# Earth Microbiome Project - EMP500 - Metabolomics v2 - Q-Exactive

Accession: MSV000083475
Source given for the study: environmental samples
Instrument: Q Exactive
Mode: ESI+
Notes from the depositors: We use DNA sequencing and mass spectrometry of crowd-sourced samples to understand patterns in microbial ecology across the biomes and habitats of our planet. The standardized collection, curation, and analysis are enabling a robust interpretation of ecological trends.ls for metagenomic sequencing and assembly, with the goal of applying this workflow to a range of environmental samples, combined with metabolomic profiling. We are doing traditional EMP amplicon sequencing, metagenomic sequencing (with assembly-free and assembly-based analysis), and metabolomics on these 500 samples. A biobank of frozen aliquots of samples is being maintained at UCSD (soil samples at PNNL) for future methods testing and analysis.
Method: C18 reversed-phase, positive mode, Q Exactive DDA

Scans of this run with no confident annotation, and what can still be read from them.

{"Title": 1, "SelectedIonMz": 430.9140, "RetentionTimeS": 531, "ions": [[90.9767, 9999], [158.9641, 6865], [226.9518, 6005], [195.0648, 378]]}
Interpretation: Probably not a sample metabolite as such: salt cluster ion, C6H6O12Na7+. Confidence 0.84.

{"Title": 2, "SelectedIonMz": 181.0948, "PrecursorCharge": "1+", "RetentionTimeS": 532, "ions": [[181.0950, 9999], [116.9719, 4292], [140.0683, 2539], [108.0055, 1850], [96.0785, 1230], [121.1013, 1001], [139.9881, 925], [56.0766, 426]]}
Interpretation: Best ion formula, uncertain: C7H14N2NaO2+.

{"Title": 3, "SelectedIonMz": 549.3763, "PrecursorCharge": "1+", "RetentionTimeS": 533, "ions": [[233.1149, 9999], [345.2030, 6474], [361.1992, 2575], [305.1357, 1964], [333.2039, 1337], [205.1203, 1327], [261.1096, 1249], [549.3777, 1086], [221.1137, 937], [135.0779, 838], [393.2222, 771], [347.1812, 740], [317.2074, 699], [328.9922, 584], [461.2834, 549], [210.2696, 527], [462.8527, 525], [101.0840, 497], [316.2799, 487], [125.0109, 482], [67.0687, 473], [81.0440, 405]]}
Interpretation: Ranked ion formulas (unconfirmed): C30H54NaO7+ (score 0.25, explains 58%).

{"Title": 4, "SelectedIonMz": 363.2895, "RetentionTimeS": 535, "ions": [[179.1432, 9999, "C12H19O+"], [363.2896, 9804, "C23H39O3+ (precursor)"], [90.9767, 4416], [123.0805, 2362, "C8H11O+"], [158.9643, 2164], [331.2630, 950, "C22H35O2+ (loss of CH4O)"], [81.0701, 776, "C6H9+"], [95.0857, 752, "C7H11+"], [307.2280, 599], [109.0650, 528, "C7H9O+"], [226.9511, 499], [121.1014, 479], [109.1013, 477, "C8H13+"], [71.0858, 447, "C5H11+"], [107.0857, 360], [69.0702, 355], [133.1010, 352], [93.0700, 336], [193.1584, 332], [119.0856, 323], [147.1170, 312]]}
Interpretation: Tentatively methyl 11-(3,4-dimethyl-5-pentylfuran-2-yl)undec-10-enoate, CCCCCc1oc(C=CCCCCCCCCC(=O)OC)c(C)c1C or a related isomer (C23H38O3, [M+H]+). Class: Fatty Acyls. Confidence 0.55.
Candidates for C23H38O3 [M+H]+, with the chance of each: methyl 11-(3,4-dimethyl-5-pentylfuran-2-yl)undec-10-enoate, CCCCCc1oc(C=CCCCCCCCCC(=O)OC)c(C)c1C 55%; none of these 45%

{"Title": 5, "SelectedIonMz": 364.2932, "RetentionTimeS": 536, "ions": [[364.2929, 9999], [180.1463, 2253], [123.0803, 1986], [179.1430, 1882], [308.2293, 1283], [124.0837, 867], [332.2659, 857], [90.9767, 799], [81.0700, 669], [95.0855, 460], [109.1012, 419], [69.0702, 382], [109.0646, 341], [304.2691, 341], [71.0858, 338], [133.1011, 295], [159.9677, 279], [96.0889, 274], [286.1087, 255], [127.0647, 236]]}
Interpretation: Best ion formula, uncertain: C23H39O3+. What was isolated is the M+1 isotope of that ion.

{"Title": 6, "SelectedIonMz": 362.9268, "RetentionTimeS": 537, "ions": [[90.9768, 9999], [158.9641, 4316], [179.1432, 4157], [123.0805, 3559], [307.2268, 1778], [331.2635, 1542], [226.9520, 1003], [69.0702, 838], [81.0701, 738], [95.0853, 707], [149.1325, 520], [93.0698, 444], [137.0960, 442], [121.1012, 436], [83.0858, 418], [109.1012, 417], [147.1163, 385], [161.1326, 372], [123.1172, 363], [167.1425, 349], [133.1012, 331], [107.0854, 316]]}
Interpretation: Reads as inorganic or metal-containing ion. Confidence 0.80.

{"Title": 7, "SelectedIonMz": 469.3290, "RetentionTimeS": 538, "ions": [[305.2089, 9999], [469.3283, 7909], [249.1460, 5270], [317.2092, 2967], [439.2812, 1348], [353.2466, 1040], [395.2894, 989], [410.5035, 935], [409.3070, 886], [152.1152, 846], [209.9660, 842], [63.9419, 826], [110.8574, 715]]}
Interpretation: Best ion formula, uncertain: C23H50O7P+. Another ion of the same compound would help confirm this.

{"Title": 8, "SelectedIonMz": 473.3183, "RetentionTimeS": 545, "ions": [[361.1930, 9999, "C21H30O3P+"], [305.1301, 4426, "C17H22O3P+"], [64.9778, 4116], [200.9523, 3261], [417.2561, 3161, "C25H38O3P+ (loss of C4H8)"], [249.0675, 2500, "C13H14O3P+"], [57.0704, 1008, "C4H9+"], [473.3138, 422, "C29H46O3P+ (precursor)"]]}
Interpretation: C29H46O3P+; most likely C29H45O3P as [M+H]+. No structure assigned. Confidence 0.88.
Candidates for C29H45O3P [M+H]+, with the chance of each: CC(C)(C)c1ccc(OP(C)(=O)Oc2ccc(C(C)(C)C)cc2C(C)(C)C)c(C(C)(C)C)c1 25%; bis(2,4-ditert-butylphenyl) methyl phosphite, COP(Oc1ccc(C(C)(C)C)cc1C(C)(C)C)Oc1ccc(C(C)(C)C)cc1C(C)(C)C 14%; Cc1cc(C(C)(C)C)c(OP(O)Oc2ccc(C(C)(C)C)cc2C(C)(C)C)c(C(C)(C)C)c1 11%; none of these 50%

{"Title": 9, "SelectedIonMz": 395.3675, "PrecursorCharge": "1+", "RetentionTimeS": 549, "ions": [[395.3679, 9999, "C29H47+ (precursor)"], [145.1012, 4780], [159.1169, 4585], [81.0702, 3674, "C6H9+"], [133.1014, 3003], [95.0855, 2676, "C7H11+"], [147.1172, 2435], [83.0857, 2140, "C6H11+"], [173.1326, 1947], [123.1167, 1882, "C9H15+"], [109.1013, 1822, "C8H13+"], [69.0703, 1756, "C5H9+"], [161.1326, 1567], [93.0700, 1404, "C7H9+"], [107.0856, 1374, "C8H11+"], [57.0705, 1348, "C4H9+"], [227.1786, 1153, "C17H23+"], [71.0858, 1152, "C5H11+"], [85.1014, 1115, "C6H13+"], [67.0547, 1094, "C5H7+"], [105.0700, 1084, "C8H9+"], [131.0856, 1070]]}
Interpretation: C29H47+; most likely C29H50O2 as [M+H-2H2O]+. No structure assigned. Class: Steroids and steroid derivatives. Confidence 0.86.

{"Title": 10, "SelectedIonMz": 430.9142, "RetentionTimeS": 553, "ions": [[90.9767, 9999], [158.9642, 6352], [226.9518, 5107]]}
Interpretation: Probably not a sample metabolite as such: salt cluster ion, C6H6O12Na7+. Confidence 0.84.

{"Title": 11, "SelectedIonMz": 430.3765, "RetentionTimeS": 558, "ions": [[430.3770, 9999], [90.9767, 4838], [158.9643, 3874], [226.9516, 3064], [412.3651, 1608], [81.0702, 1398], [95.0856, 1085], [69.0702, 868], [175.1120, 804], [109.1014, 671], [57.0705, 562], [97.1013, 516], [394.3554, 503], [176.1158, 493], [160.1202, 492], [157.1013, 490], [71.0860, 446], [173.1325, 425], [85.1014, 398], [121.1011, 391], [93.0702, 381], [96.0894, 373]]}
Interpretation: Best ion formula, uncertain: C29H49O2+. What was isolated is the M+1 isotope of that ion.

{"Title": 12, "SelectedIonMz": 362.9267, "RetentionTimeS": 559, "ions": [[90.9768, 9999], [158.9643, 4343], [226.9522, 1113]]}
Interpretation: Probably not a sample metabolite as such: salt cluster ion, C5H5O10Na6+. Confidence 0.94.

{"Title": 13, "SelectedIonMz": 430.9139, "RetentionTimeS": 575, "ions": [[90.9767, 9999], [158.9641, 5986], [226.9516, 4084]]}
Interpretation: Probably not a sample metabolite as such: salt cluster ion, C6H6O12Na7+. Confidence 0.84.

{"Title": 14, "SelectedIonMz": 181.0947, "PrecursorCharge": "1+", "RetentionTimeS": 577, "ions": [[181.0948, 9999, "C7H14N2NaO2+ (precursor)"], [116.9719, 1982], [96.0784, 1415, "C4H11NNa+ (loss of C3H3NO2)"], [108.0054, 1256, "C3H3NNaO2+ (loss of C4H11N)"], [140.0682, 605, "C5H11NNaO2+ (loss of C2H3N)"], [69.8929, 525], [99.8709, 497]]}
Interpretation: C7H14N2NaO2+; most likely C7H14N2O2 as [M+Na]+. No structure assigned. Confidence 0.87.

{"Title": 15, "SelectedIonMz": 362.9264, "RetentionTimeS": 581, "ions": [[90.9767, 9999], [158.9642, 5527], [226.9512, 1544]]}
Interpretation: Probably not a sample metabolite as such: salt cluster ion, C5H5O10Na6+. Confidence 0.94.

{"Title": 16, "SelectedIonMz": 531.4078, "PrecursorCharge": "1+", "RetentionTimeS": 587, "ions": [[105.0005, 9999, "C3H5O2S+"], [57.0704, 2505, "C4H9+"], [71.0858, 2146, "C5H11+"], [73.0287, 1953, "C3H5O2+"], [85.1013, 1540, "C6H13+"], [69.0703, 774, "C5H9+"], [97.1010, 743, "C7H13+"], [123.0110, 558, "C3H7O3S+"], [345.2093, 450, "C18H33O4S+"], [111.1168, 442, "C8H15+"], [77.0059, 377], [83.0856, 314]]}
Interpretation: Likely CCCCCCCCCCCCOC(=O)CCSCCC(=O)OCCCCCCC(O)CCCCC or a close isomer (C30H58O5S, [M+H]+). Class: Carboxylic acids and derivatives. Confidence 0.87.
Candidates for C30H58O5S [M+H]+, with the chance of each: Didodecyl 3,3'-sulphinylbispropionate, CCCCCCCCCCCCOC(=O)CC[S+]([O-])CCC(=O)OCCCCCCCCCCCC 30%; CCCCCCCCCCCCOC(=O)CCSCCC(=O)OCCCCCCC(O)CCCCC 5%; CCCCCCCCCCCCOC(=O)CCSCC(O)C(=O)OCCCCCCCCCCCC 4%; CC(C)CCCCCCCCCOC(=O)CC[S+]([O-])CCC(=O)OCCCCCCCCCC(C)C (in silico) 3%; CCCCCCCCCCCCOC(=O)CCSCCC(=O)OCCCCCCCCCCCCO (in silico) 3%; none of these 55%

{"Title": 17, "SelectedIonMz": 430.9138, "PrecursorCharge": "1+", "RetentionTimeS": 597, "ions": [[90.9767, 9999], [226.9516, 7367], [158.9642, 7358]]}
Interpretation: Probably not a sample metabolite as such: salt cluster ion, C6H6O12Na7+. Confidence 0.84.

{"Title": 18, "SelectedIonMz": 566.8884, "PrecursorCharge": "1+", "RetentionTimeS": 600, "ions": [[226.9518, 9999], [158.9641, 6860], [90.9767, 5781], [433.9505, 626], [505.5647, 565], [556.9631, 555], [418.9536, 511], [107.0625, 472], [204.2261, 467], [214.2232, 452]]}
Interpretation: Reads as inorganic or metal-containing ion. Confidence 0.80.

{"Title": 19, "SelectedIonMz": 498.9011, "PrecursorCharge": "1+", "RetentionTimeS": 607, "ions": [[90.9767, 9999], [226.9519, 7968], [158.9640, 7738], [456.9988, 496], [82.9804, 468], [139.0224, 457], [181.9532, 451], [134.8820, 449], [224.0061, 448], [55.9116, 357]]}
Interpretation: Probably not a sample metabolite as such: salt cluster ion, C7H3O10F6Na6+. Confidence 0.96.

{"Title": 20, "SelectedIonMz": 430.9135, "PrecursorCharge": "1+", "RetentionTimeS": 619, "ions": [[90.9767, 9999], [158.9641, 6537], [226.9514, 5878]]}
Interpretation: Probably not a sample metabolite as such: salt cluster ion, C6H6O12Na7+. Confidence 0.84.

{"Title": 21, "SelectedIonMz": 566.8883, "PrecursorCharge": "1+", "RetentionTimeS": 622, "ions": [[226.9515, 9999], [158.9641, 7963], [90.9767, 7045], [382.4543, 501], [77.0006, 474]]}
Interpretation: Reads as inorganic or metal-containing ion. Confidence 0.80.

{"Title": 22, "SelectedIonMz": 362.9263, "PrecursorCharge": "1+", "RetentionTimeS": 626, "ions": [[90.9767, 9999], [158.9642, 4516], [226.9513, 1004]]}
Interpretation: Probably not a sample metabolite as such: salt cluster ion, C5H5O10Na6+. Confidence 0.94.
